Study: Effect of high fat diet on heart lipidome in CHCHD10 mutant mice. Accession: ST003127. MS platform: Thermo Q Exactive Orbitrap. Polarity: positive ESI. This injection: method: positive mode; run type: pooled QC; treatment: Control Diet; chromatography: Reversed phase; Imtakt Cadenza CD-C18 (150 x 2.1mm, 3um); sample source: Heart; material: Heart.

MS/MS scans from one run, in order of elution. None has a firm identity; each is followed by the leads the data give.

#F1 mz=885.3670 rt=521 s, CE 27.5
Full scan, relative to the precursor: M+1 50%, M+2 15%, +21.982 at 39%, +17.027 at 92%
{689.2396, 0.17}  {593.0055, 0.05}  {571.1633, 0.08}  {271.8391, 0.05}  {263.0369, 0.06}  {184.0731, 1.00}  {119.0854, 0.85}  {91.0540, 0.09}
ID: By mass alone: 119.0854 C9H11+, 91.0540 C7H7+. Formula: undetermined. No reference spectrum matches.

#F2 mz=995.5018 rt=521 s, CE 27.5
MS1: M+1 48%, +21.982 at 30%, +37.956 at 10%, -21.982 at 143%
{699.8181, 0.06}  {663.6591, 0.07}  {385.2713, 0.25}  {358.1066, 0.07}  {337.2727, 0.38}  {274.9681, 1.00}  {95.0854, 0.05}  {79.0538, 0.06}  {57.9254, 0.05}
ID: By mass alone: 95.0854 C7H11+, 79.0538 C6H7+. Formula: undetermined. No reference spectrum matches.

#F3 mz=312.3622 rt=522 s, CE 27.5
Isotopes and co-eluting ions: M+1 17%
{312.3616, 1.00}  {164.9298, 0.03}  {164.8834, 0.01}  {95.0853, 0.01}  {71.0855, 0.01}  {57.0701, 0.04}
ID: Ion formula C21H46N+; adduct and structure open. Class: Organonitrogen compounds. This scan alone may not settle the call. Confidence 0.97.
Fragment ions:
312.3616 = C21H46N+ (precursor)
71.0855 = C5H11+
57.0701 = C4H9+

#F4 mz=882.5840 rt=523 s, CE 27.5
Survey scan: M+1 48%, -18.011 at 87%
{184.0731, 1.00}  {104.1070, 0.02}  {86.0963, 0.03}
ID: Best ion formula, uncertain: C48H85NO11P+. This scan alone may not settle the call. Confidence 0.70.
Ranked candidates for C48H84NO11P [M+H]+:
PC(PGF2alpha/20:3(5Z,8Z,11Z)), CCCCCCCCC=CCC=CCC=CCCCC(=O)OC(COC(=O)CCCC=CCC1C(O)CC(O)C1C=CC(O)CCCCC)COP(=O)([O-])OCC[N+](C)(C)C (0.11)
not listed (0.89)

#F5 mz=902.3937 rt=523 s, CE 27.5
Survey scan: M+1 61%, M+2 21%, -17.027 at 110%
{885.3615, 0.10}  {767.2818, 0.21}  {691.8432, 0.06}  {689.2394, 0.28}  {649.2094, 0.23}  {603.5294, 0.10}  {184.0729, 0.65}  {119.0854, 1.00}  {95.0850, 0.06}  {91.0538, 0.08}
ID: By mass alone: 119.0854 C9H11+, 95.0850 C7H11+, 91.0538 C7H7+. Formula: undetermined. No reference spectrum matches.

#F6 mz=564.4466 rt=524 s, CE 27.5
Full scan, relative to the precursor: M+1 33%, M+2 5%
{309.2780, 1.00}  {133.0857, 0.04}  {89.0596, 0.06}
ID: [M+NH4]+ of C30H58O8; probably CCCCCCCCC=CCCCCCCCC(=O)OCCOCCOCCOCCOCCOCCO or a near isomer. Confidence 0.72.
Ranked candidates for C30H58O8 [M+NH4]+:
CCCCCCCCC=CCCCCCCCC(=O)OCCOCCOCCOCCOCCOCCO (0.72)
not listed (0.28)
Fragment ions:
309.2780 = C20H37O2+

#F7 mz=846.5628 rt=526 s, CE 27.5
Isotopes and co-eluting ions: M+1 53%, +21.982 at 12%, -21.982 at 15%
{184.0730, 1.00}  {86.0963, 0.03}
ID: A weak lead: PC 40:7;O2, C48H82NO10P, [M+H-H2O]+. Confidence 0.65.

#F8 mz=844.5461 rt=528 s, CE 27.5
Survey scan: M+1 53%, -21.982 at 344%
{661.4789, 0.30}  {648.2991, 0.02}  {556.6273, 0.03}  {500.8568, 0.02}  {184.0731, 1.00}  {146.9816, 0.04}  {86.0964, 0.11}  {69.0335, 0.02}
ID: Best ion formula, uncertain: C46H80NNaO9P+. Confidence 0.64.
Fragment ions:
86.0964 = C5H12N+

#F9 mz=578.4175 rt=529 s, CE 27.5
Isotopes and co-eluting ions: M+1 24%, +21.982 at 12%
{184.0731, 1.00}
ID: Likely the lipid PC O-22:1 (C30H60NO7P, [M+H]+). Confidence 0.86.

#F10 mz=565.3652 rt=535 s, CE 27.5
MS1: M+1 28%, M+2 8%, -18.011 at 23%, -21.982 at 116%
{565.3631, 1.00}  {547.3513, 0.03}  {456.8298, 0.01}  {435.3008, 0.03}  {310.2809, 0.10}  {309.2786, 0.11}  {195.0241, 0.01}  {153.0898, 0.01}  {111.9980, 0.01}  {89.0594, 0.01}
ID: C29H54N2NaO5S+; most likely C29H54N2O5S as [M+Na]+. No structure assigned. Class: Fatty Acyls. This ion alone may not settle the call. Confidence 0.89.
Fragment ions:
565.3631 = C29H54N2NaO5S+ (precursor)
547.3513 = C29H52N2NaO4S+
435.3008 = C23H44N2NaO2S+
309.2786 = C20H37O2+
153.0898 = C9H13O2+

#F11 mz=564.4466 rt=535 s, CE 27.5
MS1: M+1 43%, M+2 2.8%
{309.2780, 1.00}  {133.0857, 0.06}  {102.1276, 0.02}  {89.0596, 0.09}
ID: [M+NH4]+ of C30H58O8; probably CCCCCCCCC=CCCCCCCCC(=O)OCCOCCOCCOCCOCCOCCO or a near isomer. Class: Fatty Acyls. Confidence 0.72.
Ranked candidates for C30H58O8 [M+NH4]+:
CCCCCCCCC=CCCCCCCCC(=O)OCCOCCOCCOCCOCCOCCO (0.72)
not listed (0.28)
Fragment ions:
309.2780 = C20H37O2+

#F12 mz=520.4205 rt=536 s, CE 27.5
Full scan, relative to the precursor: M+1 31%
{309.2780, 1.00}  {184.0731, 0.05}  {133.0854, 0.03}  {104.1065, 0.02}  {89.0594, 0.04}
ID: C28H58NO7+; most likely C28H54O7 as [M+NH4]+. No structure assigned. Much of the strong signal is not assigned to this ion.

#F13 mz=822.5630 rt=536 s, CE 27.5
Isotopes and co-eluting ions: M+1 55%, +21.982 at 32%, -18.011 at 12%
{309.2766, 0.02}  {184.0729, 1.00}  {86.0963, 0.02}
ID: Likely the lipid PC 38:6;O (C46H80NO9P, [M+H]+). Confidence 0.89.

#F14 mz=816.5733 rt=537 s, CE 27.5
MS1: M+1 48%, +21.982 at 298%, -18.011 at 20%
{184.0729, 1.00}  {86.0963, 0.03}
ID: Likely the lipid PC 36:3;O2 (C44H82NO10P, [M+H]+). Confidence 0.88.

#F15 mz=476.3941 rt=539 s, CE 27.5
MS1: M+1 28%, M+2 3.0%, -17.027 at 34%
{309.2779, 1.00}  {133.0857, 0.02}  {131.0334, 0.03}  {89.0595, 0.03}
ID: C26H54NO6+; most likely C26H50O6 as [M+NH4]+. No structure assigned. Much of the strong signal is not assigned to this ion.
